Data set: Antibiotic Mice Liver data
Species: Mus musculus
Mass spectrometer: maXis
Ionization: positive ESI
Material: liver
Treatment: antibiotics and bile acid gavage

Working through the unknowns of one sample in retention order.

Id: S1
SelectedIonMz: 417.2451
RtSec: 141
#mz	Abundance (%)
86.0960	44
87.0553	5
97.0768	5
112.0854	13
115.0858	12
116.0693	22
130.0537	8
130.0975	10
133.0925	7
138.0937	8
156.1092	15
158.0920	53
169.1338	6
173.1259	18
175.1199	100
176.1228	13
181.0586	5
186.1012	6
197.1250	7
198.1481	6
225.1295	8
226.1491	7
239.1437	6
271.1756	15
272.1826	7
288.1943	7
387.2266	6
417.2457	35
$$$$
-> C17H33N6O6+; most likely C17H32N6O6 as [M+H]+. No structure assigned. Class: Polypeptides.
Assigned peaks: 86.0960: C5H12N+; 87.0553: C3H7N2O+; 115.0858: C5H11N2O+; 116.0693: C5H10NO2+; 130.0975: C5H12N3O+; 158.0920: C6H12N3O2+; 169.1338: C9H17N2O+; 186.1012: C11H12N3+; 198.1481: C11H20NO2+; 271.1756: C12H23N4O3+; 417.2457: C17H33N6O6+ precursor

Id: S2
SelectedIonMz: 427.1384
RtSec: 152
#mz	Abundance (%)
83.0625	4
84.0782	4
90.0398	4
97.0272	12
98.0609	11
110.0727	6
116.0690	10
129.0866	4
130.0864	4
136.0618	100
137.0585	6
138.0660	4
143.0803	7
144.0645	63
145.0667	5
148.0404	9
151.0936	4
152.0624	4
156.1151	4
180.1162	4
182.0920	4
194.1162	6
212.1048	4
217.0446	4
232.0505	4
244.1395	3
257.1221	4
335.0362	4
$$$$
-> C16H23N6O6S+; most likely C16H22N6O6S as [M+H]+. No structure assigned. Class: 5'-deoxyribonucleosides.
Assigned peaks: 97.0272: C5H5O2+; 136.0618: C5H6N5+; 137.0585: C8H9O2+; 143.0803: C6H11N2O2+; 144.0645: C6H10NO3+; 194.1162: C11H16NO2+
Candidates for C16H22N6O6S [M+H]+, with the chance of each: CC(=O)NC(CCSCC1OC(n2cnc3c(N)ncnc32)C(O)C1O)C(=O)O (in silico) 0.21; other 0.79

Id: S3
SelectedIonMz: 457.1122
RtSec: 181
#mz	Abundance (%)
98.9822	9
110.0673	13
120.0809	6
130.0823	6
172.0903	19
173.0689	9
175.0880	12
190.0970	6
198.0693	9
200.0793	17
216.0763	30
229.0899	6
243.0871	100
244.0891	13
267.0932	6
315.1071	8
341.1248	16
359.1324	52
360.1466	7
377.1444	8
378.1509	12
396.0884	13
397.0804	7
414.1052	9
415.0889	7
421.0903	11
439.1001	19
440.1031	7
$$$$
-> [M+H]+ of C17H21N4O9P, probably flavin mononucleotide, Cc1cc2nc3c(O)nc(=O)nc-3n(CC(O)C(O)C(O)COP(=O)(O)O)c2cc1C.
Assigned peaks: 120.0809: C8H10N+; 173.0689: C3H14N2O4P+; 190.0970: C10H12N3O+; 200.0793: C4H15N3O4P+; 216.0763: C11H10N3O2+; 243.0871: C12H11N4O2+ (*n1c2nc(=O)nc(O)c-2nc2cc(C)c(C)cc21); 341.1248: C15H22N2O5P+; 359.1324: C17H19N4O5+ (*CC(O)C(O)C(O)Cn1c2nc(=O)nc(O)c-2nc2cc(C)c(C)cc21); 377.1444: C17H21N4O6+ (loss of HPO3); 378.1509: C17H22N4O6+•; 414.1052: C16H21N3O8P+ (loss of HNCO); 415.0889: C16H20N2O9P+ (loss of CH2N2); 421.0903: C17H18N4O7P+ (loss of 2 H2O); 439.1001: C17H20N4O8P+ (loss of H2O)
Candidates for C17H21N4O9P [M+H]+, with the chance of each: flavin mononucleotide, Cc1cc2nc3c(O)nc(=O)nc-3n(CC(O)C(O)C(O)COP(=O)(O)O)c2cc1C 0.80; Cc1cc2nc3c(=O)[nH]c(=O)nc-3n(CC(O)C(OP(=O)(O)O)C(O)CO)c2cc1C 0.03; other 0.17

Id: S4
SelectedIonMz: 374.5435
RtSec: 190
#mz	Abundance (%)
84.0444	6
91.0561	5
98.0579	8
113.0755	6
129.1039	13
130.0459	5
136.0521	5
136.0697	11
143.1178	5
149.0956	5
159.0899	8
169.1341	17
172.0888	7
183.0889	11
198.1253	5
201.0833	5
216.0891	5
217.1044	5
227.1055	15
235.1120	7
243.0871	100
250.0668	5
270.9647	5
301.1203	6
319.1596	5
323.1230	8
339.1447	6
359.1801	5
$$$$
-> Low-mass fragments fit 149.0956 C10H13O+, 84.0444 C4H6NO+.

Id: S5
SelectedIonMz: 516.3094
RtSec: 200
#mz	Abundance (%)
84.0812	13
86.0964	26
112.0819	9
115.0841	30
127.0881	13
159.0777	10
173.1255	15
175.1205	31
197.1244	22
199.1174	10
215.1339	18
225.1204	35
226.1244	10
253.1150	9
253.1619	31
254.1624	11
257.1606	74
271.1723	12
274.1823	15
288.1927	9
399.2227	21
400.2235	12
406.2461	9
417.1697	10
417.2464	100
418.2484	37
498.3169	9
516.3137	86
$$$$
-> Low-mass fragments fit 86.0964 C5H12N+. Commonly read as 86.0964 (leucine or isoleucine immonium), though other structures fit.

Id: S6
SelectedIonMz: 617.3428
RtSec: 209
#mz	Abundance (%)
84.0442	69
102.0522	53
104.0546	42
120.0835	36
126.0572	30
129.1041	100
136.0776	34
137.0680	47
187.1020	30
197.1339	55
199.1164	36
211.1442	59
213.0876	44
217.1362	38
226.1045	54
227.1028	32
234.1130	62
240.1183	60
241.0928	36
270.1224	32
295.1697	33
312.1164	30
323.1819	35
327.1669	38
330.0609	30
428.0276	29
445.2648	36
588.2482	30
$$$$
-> Low-mass fragments fit 84.0442 C4H6NO+. Commonly read as 84.0442 (glutamate or glutamine fragment), though other structures fit.

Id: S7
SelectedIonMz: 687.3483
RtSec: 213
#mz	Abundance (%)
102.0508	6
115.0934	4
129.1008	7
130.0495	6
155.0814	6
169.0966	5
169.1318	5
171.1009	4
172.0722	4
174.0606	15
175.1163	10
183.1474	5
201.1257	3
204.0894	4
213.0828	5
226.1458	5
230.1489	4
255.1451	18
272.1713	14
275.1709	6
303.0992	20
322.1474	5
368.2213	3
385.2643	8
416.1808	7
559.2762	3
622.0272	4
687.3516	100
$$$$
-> Low-mass fragments fit 171.1009 C9H15O3+, 169.0966 C8H13N2O2+, 155.0814 C7H11N2O2+, 130.0495 C5H8NO3+.

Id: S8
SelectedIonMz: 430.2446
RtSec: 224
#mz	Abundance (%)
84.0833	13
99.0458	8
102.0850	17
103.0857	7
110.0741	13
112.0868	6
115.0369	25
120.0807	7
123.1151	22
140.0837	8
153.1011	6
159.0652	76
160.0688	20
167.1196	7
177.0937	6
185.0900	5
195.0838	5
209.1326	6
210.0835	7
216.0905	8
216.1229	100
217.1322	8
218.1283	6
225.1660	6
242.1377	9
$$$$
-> Low-mass fragments fit 120.0807 C8H10N+, 112.0868 C5H10N3+.

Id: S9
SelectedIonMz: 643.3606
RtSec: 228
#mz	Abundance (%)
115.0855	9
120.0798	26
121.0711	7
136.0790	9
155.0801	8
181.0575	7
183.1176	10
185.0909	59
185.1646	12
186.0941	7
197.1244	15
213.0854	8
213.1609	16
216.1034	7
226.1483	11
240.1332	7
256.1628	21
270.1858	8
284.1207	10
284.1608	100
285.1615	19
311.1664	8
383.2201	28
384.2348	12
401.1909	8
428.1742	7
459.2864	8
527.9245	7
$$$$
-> Low-mass fragments fit 120.0798 C8H10N+, 115.0855 C5H11N2O+. Commonly read as 120.0798 (phenylalanine immonium), though other structures fit.

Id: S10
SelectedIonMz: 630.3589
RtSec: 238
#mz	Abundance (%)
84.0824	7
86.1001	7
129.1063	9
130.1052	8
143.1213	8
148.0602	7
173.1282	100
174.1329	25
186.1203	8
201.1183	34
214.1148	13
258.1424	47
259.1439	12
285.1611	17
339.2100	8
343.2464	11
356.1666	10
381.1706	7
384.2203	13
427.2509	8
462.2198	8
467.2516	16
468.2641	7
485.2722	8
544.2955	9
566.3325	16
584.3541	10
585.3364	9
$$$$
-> Low-mass fragments fit 173.1282 C8H17N2O2+, 148.0602 C5H10NO4+.

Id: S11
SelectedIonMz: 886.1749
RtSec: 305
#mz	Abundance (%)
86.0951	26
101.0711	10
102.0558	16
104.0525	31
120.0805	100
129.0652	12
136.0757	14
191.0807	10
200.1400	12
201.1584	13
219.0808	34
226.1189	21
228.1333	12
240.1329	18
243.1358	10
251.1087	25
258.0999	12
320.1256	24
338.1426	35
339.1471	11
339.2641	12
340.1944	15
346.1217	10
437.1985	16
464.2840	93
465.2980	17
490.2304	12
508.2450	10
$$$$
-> Low-mass fragments fit 136.0757 C8H10NO+, 129.0652 C5H9N2O2+, 120.0805 C8H10N+, 101.0711 C4H9N2O+. Commonly read as 120.0805 (phenylalanine immonium), though other structures fit.

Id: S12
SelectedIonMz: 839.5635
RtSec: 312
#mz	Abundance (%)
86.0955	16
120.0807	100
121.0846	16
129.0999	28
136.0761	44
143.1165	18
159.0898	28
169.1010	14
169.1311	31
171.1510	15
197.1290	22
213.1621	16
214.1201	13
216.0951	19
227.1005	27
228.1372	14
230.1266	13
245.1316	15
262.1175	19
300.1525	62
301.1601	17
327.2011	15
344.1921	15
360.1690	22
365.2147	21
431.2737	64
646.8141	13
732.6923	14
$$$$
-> Low-mass fragments fit 169.1010 C13H13+, 120.0807 C8H10N+, 86.0955 C5H12N+. Commonly read as 120.0807 (phenylalanine immonium), 86.0955 (leucine or isoleucine immonium), though other structures fit.

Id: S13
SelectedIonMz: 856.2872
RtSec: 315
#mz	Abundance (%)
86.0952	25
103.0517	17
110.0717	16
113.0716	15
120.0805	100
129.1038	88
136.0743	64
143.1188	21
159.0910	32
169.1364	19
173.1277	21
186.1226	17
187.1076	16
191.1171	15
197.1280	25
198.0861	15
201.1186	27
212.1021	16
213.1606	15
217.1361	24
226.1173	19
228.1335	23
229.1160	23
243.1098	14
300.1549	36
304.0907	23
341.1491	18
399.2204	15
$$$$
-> Low-mass fragments fit 173.1277 C8H17N2O2+, 159.0910 C10H11N2+, 120.0805 C8H10N+. Commonly read as 159.0910 (tryptophan immonium), 120.0805 (phenylalanine immonium), though other structures fit.

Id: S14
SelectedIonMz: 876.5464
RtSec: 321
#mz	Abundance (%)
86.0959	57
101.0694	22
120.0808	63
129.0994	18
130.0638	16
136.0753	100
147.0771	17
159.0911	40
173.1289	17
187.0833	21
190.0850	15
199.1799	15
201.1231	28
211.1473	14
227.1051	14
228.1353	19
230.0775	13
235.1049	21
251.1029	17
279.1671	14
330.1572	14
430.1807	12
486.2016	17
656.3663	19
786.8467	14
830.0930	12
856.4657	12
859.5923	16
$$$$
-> Low-mass fragments fit 159.0911 C10H11N2+, 136.0753 C8H10NO+, 120.0808 C8H10N+, 86.0959 C5H12N+. Commonly read as 159.0911 (tryptophan immonium), 136.0753 (tyrosine immonium), 120.0808 (phenylalanine immonium), though other structures fit.

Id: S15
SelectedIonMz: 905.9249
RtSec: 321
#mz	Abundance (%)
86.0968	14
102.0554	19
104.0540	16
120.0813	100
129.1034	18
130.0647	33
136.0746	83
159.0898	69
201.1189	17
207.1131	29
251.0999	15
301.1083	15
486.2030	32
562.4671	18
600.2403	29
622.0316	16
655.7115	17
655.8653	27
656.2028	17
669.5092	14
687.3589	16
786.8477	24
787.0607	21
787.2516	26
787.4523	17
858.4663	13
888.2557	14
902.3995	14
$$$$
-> Low-mass fragments fit 130.0647 C9H8N+. Commonly read as 130.0647 (indole methylene), though other structures fit.

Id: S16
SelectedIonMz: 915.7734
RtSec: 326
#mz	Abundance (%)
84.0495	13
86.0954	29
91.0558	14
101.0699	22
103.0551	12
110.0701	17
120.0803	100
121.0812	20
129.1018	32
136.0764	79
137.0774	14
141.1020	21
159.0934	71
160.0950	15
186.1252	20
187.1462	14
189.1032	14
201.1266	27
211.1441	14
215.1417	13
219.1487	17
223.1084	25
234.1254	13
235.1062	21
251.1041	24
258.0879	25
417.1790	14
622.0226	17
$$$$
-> Low-mass fragments fit 141.1020 C7H13N2O+, 129.1018 C6H13N2O+, 120.0803 C8H10N+, 101.0699 C4H9N2O+. Commonly read as 120.0803 (phenylalanine immonium), though other structures fit.

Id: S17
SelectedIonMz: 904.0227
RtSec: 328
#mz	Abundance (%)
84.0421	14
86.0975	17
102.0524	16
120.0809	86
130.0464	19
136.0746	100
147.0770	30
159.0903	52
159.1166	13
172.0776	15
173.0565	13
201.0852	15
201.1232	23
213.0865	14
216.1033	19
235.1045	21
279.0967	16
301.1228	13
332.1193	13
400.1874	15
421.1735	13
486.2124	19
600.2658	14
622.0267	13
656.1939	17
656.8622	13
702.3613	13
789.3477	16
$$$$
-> Low-mass fragments fit 159.1166 C12H15+, 120.0809 C8H10N+. Commonly read as 120.0809 (phenylalanine immonium), though other structures fit.

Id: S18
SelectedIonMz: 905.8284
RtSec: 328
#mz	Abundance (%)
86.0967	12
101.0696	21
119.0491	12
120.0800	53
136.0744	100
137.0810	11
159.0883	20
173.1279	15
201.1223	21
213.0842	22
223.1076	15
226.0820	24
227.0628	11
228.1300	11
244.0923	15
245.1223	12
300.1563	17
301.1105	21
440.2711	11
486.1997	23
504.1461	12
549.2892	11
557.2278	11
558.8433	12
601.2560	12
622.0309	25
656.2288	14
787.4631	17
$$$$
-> Low-mass fragments fit 173.1279 C8H17N2O2+, 120.0800 C8H10N+, 86.0967 C5H12N+. Commonly read as 120.0800 (phenylalanine immonium), though other structures fit.

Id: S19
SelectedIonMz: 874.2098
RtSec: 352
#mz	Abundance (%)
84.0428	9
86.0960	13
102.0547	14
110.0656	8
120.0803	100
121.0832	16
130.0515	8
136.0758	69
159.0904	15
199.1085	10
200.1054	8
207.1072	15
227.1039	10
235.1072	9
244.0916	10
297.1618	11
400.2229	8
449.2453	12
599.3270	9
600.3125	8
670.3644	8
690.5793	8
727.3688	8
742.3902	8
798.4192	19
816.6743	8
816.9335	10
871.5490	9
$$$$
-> Low-mass fragments fit 136.0758 C8H10NO+, 120.0803 C8H10N+, 102.0547 C4H8NO2+, 86.0960 C5H12N+. Commonly read as 136.0758 (tyrosine immonium), 120.0803 (phenylalanine immonium), though other structures fit.
